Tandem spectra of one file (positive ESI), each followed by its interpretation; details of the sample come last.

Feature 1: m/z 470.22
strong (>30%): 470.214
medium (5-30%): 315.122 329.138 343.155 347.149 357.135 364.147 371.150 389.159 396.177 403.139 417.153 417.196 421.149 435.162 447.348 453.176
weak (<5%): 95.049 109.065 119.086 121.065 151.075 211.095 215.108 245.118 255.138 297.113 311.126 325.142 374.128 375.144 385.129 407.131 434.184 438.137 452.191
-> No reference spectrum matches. Formula: undetermined. Small ions: 119.086 C9H11+, 95.049 C6H7O+. RT 335 s.

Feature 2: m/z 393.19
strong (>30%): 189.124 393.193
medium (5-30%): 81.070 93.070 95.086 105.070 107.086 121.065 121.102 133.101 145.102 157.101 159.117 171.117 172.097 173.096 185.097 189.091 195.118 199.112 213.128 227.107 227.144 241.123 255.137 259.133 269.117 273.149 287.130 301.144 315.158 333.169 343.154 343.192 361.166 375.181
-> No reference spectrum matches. Formula: undetermined. Small ions: 172.097 C8H14NO3+, 159.117 C12H15+, 133.101 C10H13+, 121.102 C9H13+, 121.065 C8H9O+, 107.086 C8H11+, 105.070 C8H9+, 95.086 C7H11+, 93.070 C7H9+, 81.070 C6H9+. RT 557 s.

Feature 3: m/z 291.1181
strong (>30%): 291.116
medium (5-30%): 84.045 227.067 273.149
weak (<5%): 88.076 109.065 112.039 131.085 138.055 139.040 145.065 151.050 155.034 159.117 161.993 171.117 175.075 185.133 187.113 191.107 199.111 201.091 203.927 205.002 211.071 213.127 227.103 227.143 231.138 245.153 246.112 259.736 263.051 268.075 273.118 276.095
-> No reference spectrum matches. Formula: undetermined. Small ions: 159.117 C12H15+, 138.055 C7H8NO2+, 131.085 C10H11+, 112.039 C5H6NO2+, 109.065 C7H9O+, 88.076 C4H10NO+, 84.045 C4H6NO+. RT 52 s.

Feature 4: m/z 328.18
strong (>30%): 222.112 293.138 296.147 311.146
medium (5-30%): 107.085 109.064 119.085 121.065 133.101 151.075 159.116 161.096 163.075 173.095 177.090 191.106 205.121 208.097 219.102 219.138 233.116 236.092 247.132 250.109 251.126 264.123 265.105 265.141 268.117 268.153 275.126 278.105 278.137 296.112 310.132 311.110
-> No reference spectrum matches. Formula: undetermined. Small ions: 159.116 C12H15+, 133.101 C10H13+, 119.085 C9H11+, 107.085 C8H11+. RT 326 s.

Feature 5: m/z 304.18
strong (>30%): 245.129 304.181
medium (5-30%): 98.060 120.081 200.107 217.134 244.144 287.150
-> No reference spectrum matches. Formula: undetermined. Small ions: 120.081 C8H10N+, 98.060 C5H8NO+. RT 143 s.

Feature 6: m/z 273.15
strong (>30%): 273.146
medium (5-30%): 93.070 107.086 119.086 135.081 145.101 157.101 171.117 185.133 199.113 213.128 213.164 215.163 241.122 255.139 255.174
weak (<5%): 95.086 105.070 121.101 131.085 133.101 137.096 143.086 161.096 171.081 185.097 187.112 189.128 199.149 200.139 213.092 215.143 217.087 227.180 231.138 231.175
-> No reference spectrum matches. Formula: undetermined. Small ions: 143.086 C11H11+, 135.081 C9H11O+, 133.101 C10H13+, 131.085 C10H11+, 121.101 C9H13+, 119.086 C9H11+, 107.086 C8H11+, 105.070 C8H9+, 95.086 C7H11+, 93.070 C7H9+. RT 581 s.

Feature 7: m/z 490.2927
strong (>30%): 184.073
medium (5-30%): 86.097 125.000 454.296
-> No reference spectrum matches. Formula: undetermined. Small ions: 86.097 C5H12N+. RT 540 s.

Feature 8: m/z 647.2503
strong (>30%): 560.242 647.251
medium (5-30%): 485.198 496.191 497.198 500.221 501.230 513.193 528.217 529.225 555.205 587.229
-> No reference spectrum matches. Formula: undetermined. RT 706 s.

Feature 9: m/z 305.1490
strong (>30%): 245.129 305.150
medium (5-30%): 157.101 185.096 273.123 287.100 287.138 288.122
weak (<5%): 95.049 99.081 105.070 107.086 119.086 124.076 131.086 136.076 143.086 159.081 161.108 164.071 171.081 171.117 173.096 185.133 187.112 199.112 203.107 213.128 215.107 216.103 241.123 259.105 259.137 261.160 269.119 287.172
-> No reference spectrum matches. Formula: undetermined. Small ions: 161.108 C10H13N2+, 143.086 C11H11+, 136.076 C8H10NO+, 131.086 C10H11+, 124.076 C7H10NO+, 119.086 C9H11+, 107.086 C8H11+, 105.070 C8H9+, 99.081 C6H11O+, 95.049 C6H7O+. RT 228 s.

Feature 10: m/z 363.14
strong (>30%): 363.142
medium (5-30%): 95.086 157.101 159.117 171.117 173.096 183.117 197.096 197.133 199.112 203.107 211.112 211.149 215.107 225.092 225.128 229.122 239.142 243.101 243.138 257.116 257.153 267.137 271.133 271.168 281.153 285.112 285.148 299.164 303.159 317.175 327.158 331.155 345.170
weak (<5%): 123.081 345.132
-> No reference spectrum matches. Formula: undetermined. Small ions: 159.117 C12H15+, 123.081 C8H11O+, 95.086 C7H11+. RT 462 s.

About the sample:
Source given for the study: environmental samples
Acquired on: Q Exactive
Study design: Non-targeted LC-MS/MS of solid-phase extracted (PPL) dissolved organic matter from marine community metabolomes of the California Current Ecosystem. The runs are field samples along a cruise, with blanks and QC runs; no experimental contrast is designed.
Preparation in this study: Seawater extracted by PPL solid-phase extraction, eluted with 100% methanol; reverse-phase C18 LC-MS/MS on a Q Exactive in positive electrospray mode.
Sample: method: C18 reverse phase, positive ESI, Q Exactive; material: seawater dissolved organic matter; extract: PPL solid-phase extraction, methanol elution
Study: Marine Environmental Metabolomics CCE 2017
